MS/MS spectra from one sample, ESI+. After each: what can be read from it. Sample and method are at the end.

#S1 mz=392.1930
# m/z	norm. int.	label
328.224	5
280.139	10
279.136	61	C14H19N2O4+
253.042	5
228.046	6
227.178	5
220.119	21
215.138	18
200.183	10
199.181	41
168.051	6
167.055	9
166.053	100	C11H6N2+•
149.026	17
102.055	8	C4H8NO2+
86.097	62	C5H12N+
85.063	7
75.025	6
74.024	27	C2H4NO2+
Annotation: Ion formula probably C18H26N5O5+. This scan alone may not settle the call. Retention time: 2.6 min.
Chance of each structure for C18H25N5O5 [M+H]+: CC1(C)OC2C(CO)OC(n3cnc4c(NC5CCCOC5)ncnc43)C2O1, p=4%; CC1(C)OC2C(CO)OC(n3cnc4c(NC5CCOCC5)ncnc43)C2O1, p=4%; CC1(C)OC2C(CO)OC(n3cnc4c(NC5CCC(O)C5)ncnc43)C2O1, p=3%; CC1(C)OC2C(CO)OC(n3cnc4c(NC5CCCC5O)ncnc43)C2O1, p=3%; something else, p=86%

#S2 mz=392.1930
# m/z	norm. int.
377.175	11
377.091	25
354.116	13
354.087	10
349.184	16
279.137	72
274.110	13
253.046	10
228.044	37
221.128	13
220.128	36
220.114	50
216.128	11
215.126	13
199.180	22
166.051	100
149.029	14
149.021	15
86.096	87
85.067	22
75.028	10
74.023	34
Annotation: Ion formula probably C18H26N5O5+. This scan alone may not settle the call. Retention time: 2.6 min.

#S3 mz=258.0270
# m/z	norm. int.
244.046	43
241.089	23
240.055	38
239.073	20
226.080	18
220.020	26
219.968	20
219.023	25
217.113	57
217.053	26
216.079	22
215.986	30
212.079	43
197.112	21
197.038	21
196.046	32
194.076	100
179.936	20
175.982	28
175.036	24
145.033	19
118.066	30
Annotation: Formula: undetermined. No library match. Retention time: 2.6 min.

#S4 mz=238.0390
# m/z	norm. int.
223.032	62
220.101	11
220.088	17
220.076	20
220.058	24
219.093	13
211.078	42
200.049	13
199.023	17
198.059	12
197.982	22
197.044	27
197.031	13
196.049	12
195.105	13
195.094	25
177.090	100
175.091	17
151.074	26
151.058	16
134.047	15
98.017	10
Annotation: Small ions: 134.047 C5H4N5+. Formula: undetermined. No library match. Retention time: 2.6 min.

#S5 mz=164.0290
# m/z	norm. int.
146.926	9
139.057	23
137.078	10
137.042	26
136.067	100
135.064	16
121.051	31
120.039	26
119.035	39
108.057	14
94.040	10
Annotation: Mass differences fit CO2 to 120.039. Small ions: 94.040 C4H4N3+. Formula: undetermined. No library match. Retention time: 2.6 min.

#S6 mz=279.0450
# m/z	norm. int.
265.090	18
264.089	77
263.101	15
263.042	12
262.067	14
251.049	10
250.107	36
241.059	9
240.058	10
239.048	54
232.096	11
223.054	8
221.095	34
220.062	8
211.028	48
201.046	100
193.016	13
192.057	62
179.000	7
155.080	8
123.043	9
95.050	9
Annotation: Mass differences fit CO to 251.049. Formula: undetermined. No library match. Retention time: 2.6 min.

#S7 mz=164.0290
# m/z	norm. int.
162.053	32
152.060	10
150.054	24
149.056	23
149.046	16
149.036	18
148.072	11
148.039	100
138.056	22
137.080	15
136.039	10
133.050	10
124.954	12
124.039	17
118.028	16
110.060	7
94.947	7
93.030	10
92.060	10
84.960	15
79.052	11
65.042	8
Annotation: Formula: undetermined. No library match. Retention time: 2.6 min.

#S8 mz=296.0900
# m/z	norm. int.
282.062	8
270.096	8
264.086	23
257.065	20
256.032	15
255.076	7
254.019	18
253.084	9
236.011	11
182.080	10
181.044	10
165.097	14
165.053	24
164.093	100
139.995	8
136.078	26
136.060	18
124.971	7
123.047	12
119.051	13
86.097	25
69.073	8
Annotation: Small ions: 86.097 C5H12N+. Commonly read as 86.097 (leucine or isoleucine immonium), though other structures fit. Tentative formulas, best first: C10H19NO7P+ 0.11. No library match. Retention time: 2.6 min.

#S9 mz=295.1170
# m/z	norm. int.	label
295.120	12	C14H16N4NaO2+ precursor
282.079	8
280.117	12
280.083	10
279.097	8
279.039	8
271.077	10
264.086	8
257.053	9
255.048	7
253.076	18
253.031	12
236.088	8
233.104	27	C11H13N4O2+ (C3H3Na lost)
232.096	100	C11H12N4O2+•
231.112	18
207.069	8
186.086	11
164.094	14	C9H12N2O+•
146.061	14	C9H8NO+
120.080	37	C6H11NNa+
105.070	9	C8H9+
Annotation: Ion formula probably C14H16N4NaO2+. Retention time: 2.7 min.

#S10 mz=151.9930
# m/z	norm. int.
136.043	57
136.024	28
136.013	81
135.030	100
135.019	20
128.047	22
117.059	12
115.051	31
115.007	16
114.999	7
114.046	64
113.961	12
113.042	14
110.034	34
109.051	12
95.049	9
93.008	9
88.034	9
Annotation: Formula: undetermined. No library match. Retention time: 2.7 min.

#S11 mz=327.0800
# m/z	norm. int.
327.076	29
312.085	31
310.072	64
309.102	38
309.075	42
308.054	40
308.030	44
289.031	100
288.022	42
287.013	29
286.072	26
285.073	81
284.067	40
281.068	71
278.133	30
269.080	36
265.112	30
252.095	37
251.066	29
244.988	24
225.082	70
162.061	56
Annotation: Formula: undetermined. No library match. Retention time: 2.7 min.

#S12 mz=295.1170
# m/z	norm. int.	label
295.117	7	C14H16N4NaO2+ precursor
277.027	8
276.249	6
271.093	6
267.117	8
258.024	11
253.048	9
232.102	15
231.114	24	C13H15N2O2+ (CHN2Na lost)
212.962	10
182.078	12
175.085	9	C8H12N2NaO+
165.096	6
165.055	34	C10H8NNa+•
164.089	12
137.065	20
136.073	52	C6H11NNaO+
136.061	100
133.068	6
132.083	12
91.052	6
86.096	7	C5H12N+
Annotation: Ion formula probably C14H16N4NaO2+. Retention time: 2.7 min.

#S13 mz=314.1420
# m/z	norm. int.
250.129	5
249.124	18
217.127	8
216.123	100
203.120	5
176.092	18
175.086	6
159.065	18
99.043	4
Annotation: Tentative formulas, best first: C15H24NO4S+ 0.17. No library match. Retention time: 2.7 min.

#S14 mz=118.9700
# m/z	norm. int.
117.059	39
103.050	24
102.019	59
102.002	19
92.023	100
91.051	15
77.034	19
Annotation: Formula: undetermined. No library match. Retention time: 2.8 min.

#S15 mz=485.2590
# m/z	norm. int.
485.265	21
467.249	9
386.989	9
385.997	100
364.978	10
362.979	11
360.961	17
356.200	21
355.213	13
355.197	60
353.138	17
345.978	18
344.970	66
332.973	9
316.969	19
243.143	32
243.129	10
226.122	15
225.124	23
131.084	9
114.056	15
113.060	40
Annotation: Small ions: 114.056 C5H8NO2+, 113.060 C6H9O2+. Formula: undetermined. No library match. Retention time: 2.9 min.

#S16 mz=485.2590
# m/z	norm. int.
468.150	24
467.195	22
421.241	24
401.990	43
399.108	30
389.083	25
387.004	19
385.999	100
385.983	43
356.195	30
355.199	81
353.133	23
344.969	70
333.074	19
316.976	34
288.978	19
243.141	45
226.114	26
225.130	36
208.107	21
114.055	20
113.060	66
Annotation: Mass differences fit CH2O2 + H2O to 421.241. Small ions: 114.055 C5H8NO2+, 113.060 C6H9O2+. Formula: undetermined. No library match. Retention time: 2.9 min.

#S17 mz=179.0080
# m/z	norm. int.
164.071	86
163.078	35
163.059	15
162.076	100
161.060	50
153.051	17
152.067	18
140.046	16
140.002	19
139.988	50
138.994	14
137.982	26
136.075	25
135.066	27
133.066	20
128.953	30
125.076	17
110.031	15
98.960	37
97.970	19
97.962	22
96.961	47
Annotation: Formula: undetermined. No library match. Retention time: 2.9 min.

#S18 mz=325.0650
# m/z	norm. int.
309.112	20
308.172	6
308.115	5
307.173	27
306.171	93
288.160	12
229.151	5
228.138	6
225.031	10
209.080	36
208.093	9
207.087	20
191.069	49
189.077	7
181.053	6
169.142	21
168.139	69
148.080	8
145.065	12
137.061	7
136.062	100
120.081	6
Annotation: Small ions: 120.081 C8H10N+. Formula: undetermined. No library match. Retention time: 2.9 min.

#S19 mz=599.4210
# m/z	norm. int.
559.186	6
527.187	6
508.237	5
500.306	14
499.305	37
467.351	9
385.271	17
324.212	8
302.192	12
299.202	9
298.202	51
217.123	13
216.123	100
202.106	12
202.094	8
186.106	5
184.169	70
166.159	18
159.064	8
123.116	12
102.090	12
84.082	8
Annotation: Small ions: 166.159 C11H20N+, 123.116 C9H15+. Formula: undetermined. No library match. Retention time: 2.9 min.

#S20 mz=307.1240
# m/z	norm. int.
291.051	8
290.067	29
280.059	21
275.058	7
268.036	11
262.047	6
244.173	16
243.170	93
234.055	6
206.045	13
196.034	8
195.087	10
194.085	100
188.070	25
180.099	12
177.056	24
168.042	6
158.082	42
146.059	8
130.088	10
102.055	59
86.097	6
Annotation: Small ions: 102.055 C4H8NO2+, 86.097 C5H12N+. Formula: undetermined. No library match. Retention time: 2.9 min.

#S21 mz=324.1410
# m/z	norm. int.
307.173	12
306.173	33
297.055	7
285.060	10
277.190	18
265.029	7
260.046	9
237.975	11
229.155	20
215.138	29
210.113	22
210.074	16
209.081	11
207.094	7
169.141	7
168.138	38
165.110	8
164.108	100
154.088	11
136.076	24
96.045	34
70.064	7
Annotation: Small ions: 164.108 C10H14NO+, 136.076 C8H10NO+, 96.045 C5H6NO+. Commonly read as 136.076 (tyrosine immonium), though other structures fit. Formula: undetermined. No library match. Retention time: 2.9 min.

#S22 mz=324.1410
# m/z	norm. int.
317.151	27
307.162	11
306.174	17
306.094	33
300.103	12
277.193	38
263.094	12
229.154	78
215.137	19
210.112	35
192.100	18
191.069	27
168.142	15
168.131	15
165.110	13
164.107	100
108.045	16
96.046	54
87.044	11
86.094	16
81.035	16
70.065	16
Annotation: Small ions: 108.045 C6H6NO+, 87.044 C4H7O2+, 70.065 C4H8N+. Commonly read as 70.065 (proline immonium), though other structures fit. Formula: undetermined. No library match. Retention time: 2.9 min.

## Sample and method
Species: Lecanicillium psalliotae
MS platform: Xevo TQ MS
Run details: strain: H35; medium: oats
Project: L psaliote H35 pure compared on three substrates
